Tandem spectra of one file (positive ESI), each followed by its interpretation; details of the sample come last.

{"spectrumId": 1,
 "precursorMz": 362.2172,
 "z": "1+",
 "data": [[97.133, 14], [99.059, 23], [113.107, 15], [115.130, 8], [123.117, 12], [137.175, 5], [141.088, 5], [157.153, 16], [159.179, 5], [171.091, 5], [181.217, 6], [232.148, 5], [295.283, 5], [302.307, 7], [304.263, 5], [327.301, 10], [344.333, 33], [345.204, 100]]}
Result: Ion formula C17H32NO7+; adduct and structure open. A better scan would help confirm this. Much of the strong signal is not assigned to this ion. Elutes at 15.7 min.

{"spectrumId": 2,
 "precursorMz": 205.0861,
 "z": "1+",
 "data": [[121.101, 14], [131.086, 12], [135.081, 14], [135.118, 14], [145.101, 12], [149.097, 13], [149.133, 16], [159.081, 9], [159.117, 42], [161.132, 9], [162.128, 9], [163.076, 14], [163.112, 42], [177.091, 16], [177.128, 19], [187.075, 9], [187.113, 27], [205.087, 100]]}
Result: Best ion formula, uncertain: C12H13O3+. A better scan would help confirm this. Elutes at 15.7 min.

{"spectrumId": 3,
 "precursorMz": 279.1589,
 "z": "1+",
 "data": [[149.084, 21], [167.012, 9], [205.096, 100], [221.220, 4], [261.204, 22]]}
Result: Ion formula C16H23O4+; adduct and structure open. A better scan would help confirm this. Much of the strong signal is not assigned to this ion. Elutes at 15.6 min.

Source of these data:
Organism or sample type: Homo sapiens
Mass spectrometer: LTQ Orbitrap Velos
Study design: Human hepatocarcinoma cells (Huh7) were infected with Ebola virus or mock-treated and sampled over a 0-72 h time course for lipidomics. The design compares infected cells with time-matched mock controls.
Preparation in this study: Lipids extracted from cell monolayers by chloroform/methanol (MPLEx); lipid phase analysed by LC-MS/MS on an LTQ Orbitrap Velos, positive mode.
Time: 0 h
Method: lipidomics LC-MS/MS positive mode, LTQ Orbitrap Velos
Extract: chloroform/methanol lipid phase (MPLEx)
Treatment: Ebola virus infection
Material: hepatocarcinoma cell line cells
Dataset: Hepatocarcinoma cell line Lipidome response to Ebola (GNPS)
